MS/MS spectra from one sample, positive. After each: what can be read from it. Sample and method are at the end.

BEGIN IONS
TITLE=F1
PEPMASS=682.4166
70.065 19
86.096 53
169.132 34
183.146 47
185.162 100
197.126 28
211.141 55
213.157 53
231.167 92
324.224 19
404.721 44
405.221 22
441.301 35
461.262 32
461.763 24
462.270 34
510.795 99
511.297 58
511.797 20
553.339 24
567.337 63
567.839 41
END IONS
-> Fragments with one fitting formula: 86.096 C5H12N+, 70.065 C4H8N+. Often a marker: 86.096 (leucine or isoleucine immonium), 70.065 (proline immonium); isomers are possible. Retention 286 s.

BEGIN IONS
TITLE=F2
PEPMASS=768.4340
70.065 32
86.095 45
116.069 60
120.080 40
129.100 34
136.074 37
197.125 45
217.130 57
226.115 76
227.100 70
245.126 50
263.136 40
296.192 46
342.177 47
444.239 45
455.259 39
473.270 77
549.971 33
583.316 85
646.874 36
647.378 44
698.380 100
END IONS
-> Fragments with one fitting formula: 116.069 C5H10NO2+, 70.065 C4H8N+. Often a marker: 70.065 (proline immonium); isomers are possible. Retention 289 s.

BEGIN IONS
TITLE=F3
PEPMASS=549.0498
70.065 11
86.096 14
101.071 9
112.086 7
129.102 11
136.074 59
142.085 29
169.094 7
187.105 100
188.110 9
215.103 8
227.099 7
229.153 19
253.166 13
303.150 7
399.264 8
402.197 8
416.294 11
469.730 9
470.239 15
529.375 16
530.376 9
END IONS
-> Fragments with one fitting formula: 101.071 C4H9N2O+, 86.096 C5H12N+, 70.065 C4H8N+. Retention 296 s.

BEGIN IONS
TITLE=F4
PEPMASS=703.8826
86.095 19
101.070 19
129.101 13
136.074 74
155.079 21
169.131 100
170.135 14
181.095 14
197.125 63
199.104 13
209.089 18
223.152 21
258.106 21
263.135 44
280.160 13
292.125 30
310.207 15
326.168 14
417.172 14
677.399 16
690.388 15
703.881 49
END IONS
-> Fragments with one fitting formula: 101.070 C4H9N2O+, 86.095 C5H12N+. Often a marker: 86.095 (leucine or isoleucine immonium); isomers are possible. Retention 279 s.

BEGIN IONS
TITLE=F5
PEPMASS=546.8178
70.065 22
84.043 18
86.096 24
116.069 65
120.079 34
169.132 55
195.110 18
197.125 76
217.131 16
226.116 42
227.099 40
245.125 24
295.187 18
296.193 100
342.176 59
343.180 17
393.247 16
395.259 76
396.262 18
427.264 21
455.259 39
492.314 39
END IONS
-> Fragments with one fitting formula: 116.069 C5H10NO2+, 86.096 C5H12N+, 70.065 C4H8N+. Often a marker: 86.096 (leucine or isoleucine immonium), 70.065 (proline immonium); isomers are possible. Retention 284 s.

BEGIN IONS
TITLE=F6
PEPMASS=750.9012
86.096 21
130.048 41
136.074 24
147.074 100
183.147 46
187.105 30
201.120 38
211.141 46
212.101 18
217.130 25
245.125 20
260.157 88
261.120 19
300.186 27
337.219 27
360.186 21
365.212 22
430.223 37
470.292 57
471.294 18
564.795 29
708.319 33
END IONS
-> Fragments with one fitting formula: 86.096 C5H12N+. Often a marker: 86.096 (leucine or isoleucine immonium); isomers are possible. Retention 292 s.

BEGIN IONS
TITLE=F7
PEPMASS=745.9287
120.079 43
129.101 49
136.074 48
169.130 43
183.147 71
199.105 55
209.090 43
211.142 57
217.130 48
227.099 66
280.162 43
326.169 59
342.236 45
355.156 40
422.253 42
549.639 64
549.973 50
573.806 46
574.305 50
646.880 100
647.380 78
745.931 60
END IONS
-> No annotation. Retention 286 s.

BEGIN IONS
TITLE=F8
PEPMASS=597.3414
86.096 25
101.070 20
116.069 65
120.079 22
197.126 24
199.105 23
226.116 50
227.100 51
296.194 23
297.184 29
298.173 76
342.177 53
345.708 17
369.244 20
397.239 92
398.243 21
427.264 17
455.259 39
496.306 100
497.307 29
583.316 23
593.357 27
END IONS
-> Fragments with one fitting formula: 116.069 C5H10NO2+, 101.070 C4H9N2O+, 86.096 C5H12N+. Often a marker: 86.096 (leucine or isoleucine immonium); isomers are possible. Retention 284 s.

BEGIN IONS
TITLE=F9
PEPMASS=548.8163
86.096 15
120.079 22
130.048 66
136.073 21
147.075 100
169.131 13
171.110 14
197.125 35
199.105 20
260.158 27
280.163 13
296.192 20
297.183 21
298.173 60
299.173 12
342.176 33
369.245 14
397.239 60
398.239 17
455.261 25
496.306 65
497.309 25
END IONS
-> Fragments with one fitting formula: 147.075 C5H11N2O3+, 86.096 C5H12N+. Retention 280 s.

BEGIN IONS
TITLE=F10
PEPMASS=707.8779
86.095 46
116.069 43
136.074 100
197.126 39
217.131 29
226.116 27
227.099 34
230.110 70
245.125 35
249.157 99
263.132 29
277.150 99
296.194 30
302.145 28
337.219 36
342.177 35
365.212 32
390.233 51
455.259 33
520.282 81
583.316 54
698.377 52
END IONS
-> Fragments with one fitting formula: 116.069 C5H10NO2+, 86.095 C5H12N+. Often a marker: 86.095 (leucine or isoleucine immonium); isomers are possible. Retention 282 s.

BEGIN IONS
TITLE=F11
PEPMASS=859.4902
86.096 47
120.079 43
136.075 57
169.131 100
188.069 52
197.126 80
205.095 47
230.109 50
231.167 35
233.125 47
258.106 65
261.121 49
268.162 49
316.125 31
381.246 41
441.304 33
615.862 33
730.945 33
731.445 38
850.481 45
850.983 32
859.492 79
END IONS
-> Fragments with one fitting formula: 86.096 C5H12N+. Often a marker: 86.096 (leucine or isoleucine immonium); isomers are possible. Retention 291 s.

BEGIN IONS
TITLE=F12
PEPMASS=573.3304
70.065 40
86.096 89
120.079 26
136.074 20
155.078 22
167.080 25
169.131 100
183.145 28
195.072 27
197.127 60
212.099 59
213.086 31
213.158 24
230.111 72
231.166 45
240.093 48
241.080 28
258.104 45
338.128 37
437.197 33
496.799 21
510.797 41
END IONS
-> Fragments with one fitting formula: 86.096 C5H12N+, 70.065 C4H8N+. Often a marker: 86.096 (leucine or isoleucine immonium), 70.065 (proline immonium); isomers are possible. Retention 289 s.

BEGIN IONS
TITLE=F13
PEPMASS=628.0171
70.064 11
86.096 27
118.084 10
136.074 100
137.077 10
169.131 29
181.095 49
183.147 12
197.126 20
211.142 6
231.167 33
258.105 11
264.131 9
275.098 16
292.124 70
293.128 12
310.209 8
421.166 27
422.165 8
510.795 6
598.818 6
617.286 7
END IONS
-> Fragments with one fitting formula: 86.096 C5H12N+, 70.064 C4H8N+. Often a marker: 86.096 (leucine or isoleucine immonium); isomers are possible. Retention 292 s.

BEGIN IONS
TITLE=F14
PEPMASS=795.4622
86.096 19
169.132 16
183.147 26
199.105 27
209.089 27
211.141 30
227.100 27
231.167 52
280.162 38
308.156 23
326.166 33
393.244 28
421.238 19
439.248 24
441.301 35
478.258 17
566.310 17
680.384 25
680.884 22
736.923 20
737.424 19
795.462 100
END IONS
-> Fragments with one fitting formula: 86.096 C5H12N+. Often a marker: 86.096 (leucine or isoleucine immonium); isomers are possible. Retention 291 s.

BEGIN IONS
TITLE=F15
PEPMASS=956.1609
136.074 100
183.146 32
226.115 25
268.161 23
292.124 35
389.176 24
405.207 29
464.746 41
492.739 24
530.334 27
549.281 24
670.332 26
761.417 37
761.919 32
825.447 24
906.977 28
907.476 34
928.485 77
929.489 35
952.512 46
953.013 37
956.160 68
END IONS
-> No confident match or formula. Retention 293 s.

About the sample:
Source given for the study: food metagenome
Mass spectrometer: maXis
Run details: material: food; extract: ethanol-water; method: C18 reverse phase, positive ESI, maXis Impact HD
Project: GFOP - Food - Plate1-26;28
Repository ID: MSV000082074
